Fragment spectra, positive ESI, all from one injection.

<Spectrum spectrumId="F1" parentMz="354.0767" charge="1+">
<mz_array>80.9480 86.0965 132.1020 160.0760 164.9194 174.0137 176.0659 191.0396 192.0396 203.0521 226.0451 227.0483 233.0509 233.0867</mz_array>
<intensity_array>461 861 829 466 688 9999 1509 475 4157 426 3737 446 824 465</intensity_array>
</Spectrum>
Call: Neutral losses: C6H12O6 to 174.0137. Low-mass fragments fit 132.1020 C6H14NO2+, 86.0965 C5H12N+. Retention 0.4 min.

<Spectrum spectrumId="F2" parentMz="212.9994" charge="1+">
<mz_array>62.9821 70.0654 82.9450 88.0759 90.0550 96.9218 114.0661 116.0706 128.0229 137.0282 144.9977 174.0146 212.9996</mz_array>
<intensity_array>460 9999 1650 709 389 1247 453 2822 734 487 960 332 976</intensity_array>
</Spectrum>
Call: No annotation. Retention 0.4 min.

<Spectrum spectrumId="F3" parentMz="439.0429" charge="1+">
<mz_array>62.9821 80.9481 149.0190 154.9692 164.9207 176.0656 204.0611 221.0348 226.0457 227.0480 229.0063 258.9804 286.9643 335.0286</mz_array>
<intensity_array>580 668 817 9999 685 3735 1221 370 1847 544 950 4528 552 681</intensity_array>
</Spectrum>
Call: Neutral losses: C6H12O6 to 258.9804. Retention 0.4 min.

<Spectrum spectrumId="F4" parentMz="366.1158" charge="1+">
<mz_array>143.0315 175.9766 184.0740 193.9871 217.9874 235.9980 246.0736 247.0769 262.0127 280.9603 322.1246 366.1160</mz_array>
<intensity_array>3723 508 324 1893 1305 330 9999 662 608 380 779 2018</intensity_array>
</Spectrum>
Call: Best ion formula, uncertain: C15H21NNaO8+. This scan alone may not settle the call. Confidence 0.74. Retention 0.4 min.
Peaks:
- m/z 143.0315 C4H8NaO4+
- m/z 246.0736 C11H13NNaO4+
- m/z 366.1160 C15H21NNaO8+ precursor

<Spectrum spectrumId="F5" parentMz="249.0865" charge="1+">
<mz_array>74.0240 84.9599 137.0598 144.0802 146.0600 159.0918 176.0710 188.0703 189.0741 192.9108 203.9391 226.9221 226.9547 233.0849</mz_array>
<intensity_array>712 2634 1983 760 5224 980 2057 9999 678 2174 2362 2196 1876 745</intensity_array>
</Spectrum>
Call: Likely formula C12H12N2O4 ([M+H]+, ion C12H13N2O4+). This scan alone may not settle the call. Confidence 0.73. Retention 1.1 min.
Peaks:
- m/z 74.0240 C2H4NO2+
- m/z 137.0598 C8H9O2+
- m/z 144.0802 C10H10N+
- m/z 146.0600 C9H8NO+
- m/z 159.0918 C10H11N2+ (loss of C2H2O4)
- m/z 176.0710 C10H10NO2+ (loss of C2H3NO2)
- m/z 188.0703 C11H10NO2+ (loss of CH3NO2)
Structure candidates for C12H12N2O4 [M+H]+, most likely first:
- 0.16 2-(carboxyamino)-3-(1H-indol-3-yl)propanoic acid, O=C(O)NC(Cc1c[nH]c2ccccc12)C(=O)O
- 0.84 something else

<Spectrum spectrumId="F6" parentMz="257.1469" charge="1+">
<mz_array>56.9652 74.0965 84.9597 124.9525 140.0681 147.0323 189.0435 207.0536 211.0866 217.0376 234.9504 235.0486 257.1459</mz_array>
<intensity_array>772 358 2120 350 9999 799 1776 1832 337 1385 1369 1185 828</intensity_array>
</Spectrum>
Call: The ion is C10H22N2NaO4+. This scan alone may not settle the call. Confidence 0.96. Retention 1.5 min.
Peaks:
- m/z 140.0681 C5H11NNaO2+
- m/z 257.1459 C10H22N2NaO4+ precursor

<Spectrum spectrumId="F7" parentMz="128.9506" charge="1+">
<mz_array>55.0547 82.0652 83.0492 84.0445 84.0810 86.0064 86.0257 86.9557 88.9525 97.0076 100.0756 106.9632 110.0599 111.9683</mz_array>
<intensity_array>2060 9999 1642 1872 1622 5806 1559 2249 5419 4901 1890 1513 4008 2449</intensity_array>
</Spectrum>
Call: Not annotated. Retention 2.9 min.

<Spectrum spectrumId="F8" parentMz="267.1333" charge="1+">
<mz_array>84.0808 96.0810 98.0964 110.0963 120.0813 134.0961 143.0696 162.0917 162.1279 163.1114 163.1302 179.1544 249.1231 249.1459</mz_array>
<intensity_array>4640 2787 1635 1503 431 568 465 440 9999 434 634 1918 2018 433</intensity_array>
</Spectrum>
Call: Likely formula C13H18N2O4 ([M+H]+, ion C13H19N2O4+). Class: Carboxylic acids and derivatives. This scan alone may not settle the call. Confidence 0.84. Retention 3.0 min.
Peaks:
- m/z 84.0808 C5H10N+
- m/z 96.0810 C6H10N+
- m/z 98.0964 C6H12N+
- m/z 110.0963 C7H12N+
- m/z 120.0813 C8H10N+
- m/z 134.0961 C9H12N+
- m/z 143.0696 C7H11O3+
- m/z 162.0917 C10H12NO+
- m/z 162.1279 C11H16N+
- m/z 163.1114 C11H15O+
- m/z 179.1544 C11H19N2+ (loss of C2O4)
- m/z 249.1231 C13H17N2O3+ (loss of H2O)
Structure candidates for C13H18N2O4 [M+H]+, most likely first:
- 0.18 CC(=O)NC(CCCCn1cccc1C=O)C(=O)O (in silico)
- 0.82 something else

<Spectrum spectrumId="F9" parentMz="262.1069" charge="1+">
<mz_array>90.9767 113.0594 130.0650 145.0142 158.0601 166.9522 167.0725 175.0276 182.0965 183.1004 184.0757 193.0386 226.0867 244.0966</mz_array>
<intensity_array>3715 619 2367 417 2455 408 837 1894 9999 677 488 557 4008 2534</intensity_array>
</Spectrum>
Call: Likely formula C14H15NO4 ([M+H]+, ion C14H16NO4+). Confidence 0.82. Retention 3.3 min.
Peaks:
- m/z 113.0594 C6H9O2+
- m/z 130.0650 C9H8N+
- m/z 158.0601 C10H8NO+
- m/z 182.0965 C13H12N+ (loss of CH4O4)
- m/z 184.0757 C12H10NO+ (loss of C2H6O3)
- m/z 226.0867 C14H12NO2+ (loss of 2 H2O)
- m/z 244.0966 C14H14NO3+ (loss of H2O)

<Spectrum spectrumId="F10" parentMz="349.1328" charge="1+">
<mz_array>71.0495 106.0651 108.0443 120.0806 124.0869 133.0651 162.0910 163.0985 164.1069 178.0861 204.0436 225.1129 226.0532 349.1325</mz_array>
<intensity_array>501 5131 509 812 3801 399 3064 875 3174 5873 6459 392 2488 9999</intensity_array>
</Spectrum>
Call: Tentatively Cc1cc(C)nc(NS(=O)(=O)c2ccc(NC(=O)C(C)C)cc2)n1 or a related isomer (C16H20N4O3S, [M+H]+). Class: Benzene and substituted derivatives. Confidence 0.51. Retention 3.5 min.
Peaks:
- m/z 71.0495 C4H7O+
- m/z 106.0651 C7H8N+
- m/z 108.0443 C6H6NO+
- m/z 120.0806 C8H10N+
- m/z 124.0869 C6H10N3+
- m/z 133.0651 C9H9O+
- m/z 162.0910 C10H12NO+
- m/z 163.0985 C8H11N4+
- m/z 164.1069 C10H14NO+
- m/z 178.0861 C10H12NO2+
- m/z 225.1129 C13H13N4+
- m/z 226.0532 C10H12NO3S+
- m/z 349.1325 C16H21N4O3S+ precursor

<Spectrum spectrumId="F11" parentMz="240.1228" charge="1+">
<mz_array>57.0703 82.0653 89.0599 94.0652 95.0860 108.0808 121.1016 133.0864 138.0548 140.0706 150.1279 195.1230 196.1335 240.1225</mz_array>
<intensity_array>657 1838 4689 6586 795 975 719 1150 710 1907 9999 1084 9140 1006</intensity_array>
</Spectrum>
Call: Likely formula C12H17NO4 ([M+H]+, ion C12H18NO4+). Confidence 0.78. Retention 3.9 min.
Peaks:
- m/z 57.0703 C4H9+
- m/z 82.0653 C5H8N+
- m/z 89.0599 C4H9O2+
- m/z 94.0652 C6H8N+
- m/z 95.0860 C7H11+
- m/z 108.0808 C7H10N+
- m/z 121.1016 C9H13+
- m/z 133.0864 C6H13O3+
- m/z 138.0548 C7H8NO2+
- m/z 140.0706 C7H10NO2+
- m/z 150.1279 C10H16N+ (loss of C2H2O4)
- m/z 196.1335 C11H18NO2+ (loss of CO2)
- m/z 240.1225 C12H18NO4+ precursor

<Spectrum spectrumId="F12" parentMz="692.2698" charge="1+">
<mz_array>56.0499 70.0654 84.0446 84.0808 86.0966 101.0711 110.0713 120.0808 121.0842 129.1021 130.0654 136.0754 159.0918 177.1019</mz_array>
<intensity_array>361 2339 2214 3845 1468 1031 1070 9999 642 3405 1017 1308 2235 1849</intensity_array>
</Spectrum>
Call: Low-mass fragments fit 159.0918 C10H11N2+, 136.0754 C8H10NO+, 130.0654 C9H8N+, 129.1021 C6H13N2O+, 120.0808 C8H10N+, 110.0713 C5H8N3+, 101.0711 C4H9N2O+, 86.0966 C5H12N+, 84.0808 C5H10N+, 84.0446 C4H6NO+, 70.0654 C4H8N+. Commonly read as 159.0918 (tryptophan immonium), 120.0808 (phenylalanine immonium), 84.0808 (lysine or pipecolate immonium), though other structures fit. Ranked ion formulas (unconfirmed): C25H46N3O19+ 0.17. Retention 4.0 min.

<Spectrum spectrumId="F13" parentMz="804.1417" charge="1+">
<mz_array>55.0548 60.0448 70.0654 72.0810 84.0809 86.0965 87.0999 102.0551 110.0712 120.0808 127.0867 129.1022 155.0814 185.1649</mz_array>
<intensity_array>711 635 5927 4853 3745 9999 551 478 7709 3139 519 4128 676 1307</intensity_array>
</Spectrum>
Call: Low-mass fragments fit 155.0814 C7H11N2O2+, 129.1022 C6H13N2O+, 127.0867 C6H11N2O+, 120.0808 C8H10N+, 110.0712 C5H8N3+, 86.0965 C5H12N+, 84.0809 C5H10N+, 72.0810 C4H10N+, 70.0654 C4H8N+, 60.0448 C2H6NO+, 55.0548 C4H7+. Commonly read as 120.0808 (phenylalanine immonium), 110.0712 (histidine immonium), 86.0965 (leucine or isoleucine immonium), though other structures fit. Retention 4.4 min.

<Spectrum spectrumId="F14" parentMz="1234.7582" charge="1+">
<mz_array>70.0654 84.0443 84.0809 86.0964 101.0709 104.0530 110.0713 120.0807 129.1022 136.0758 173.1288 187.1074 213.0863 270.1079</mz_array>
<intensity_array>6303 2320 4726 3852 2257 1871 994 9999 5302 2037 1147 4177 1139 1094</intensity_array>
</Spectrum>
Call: Low-mass fragments fit 173.1288 C8H17N2O2+, 136.0758 C8H10NO+, 129.1022 C6H13N2O+, 120.0807 C8H10N+, 110.0713 C5H8N3+, 101.0709 C4H9N2O+, 86.0964 C5H12N+, 84.0809 C5H10N+, 84.0443 C4H6NO+, 70.0654 C4H8N+. Commonly read as 136.0758 (tyrosine immonium), 120.0807 (phenylalanine immonium), 86.0964 (leucine or isoleucine immonium), though other structures fit. Retention 4.9 min.

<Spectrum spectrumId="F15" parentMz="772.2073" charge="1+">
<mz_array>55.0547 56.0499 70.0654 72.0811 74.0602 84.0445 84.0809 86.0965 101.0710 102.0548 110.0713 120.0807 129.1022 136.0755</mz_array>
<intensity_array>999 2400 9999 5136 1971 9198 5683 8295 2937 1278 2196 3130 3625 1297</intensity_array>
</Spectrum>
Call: Low-mass fragments fit 136.0755 C8H10NO+, 129.1022 C6H13N2O+, 120.0807 C8H10N+, 110.0713 C5H8N3+, 102.0548 C4H8NO2+, 101.0710 C4H9N2O+, 86.0965 C5H12N+, 84.0809 C5H10N+, 84.0445 C4H6NO+, 74.0602 C3H8NO+, 72.0811 C4H10N+, 70.0654 C4H8N+, 56.0499 C3H6N+, 55.0547 C4H7+. Commonly read as 120.0807 (phenylalanine immonium), 110.0713 (histidine immonium), 84.0809 (lysine or pipecolate immonium), though other structures fit. Retention 5.2 min.
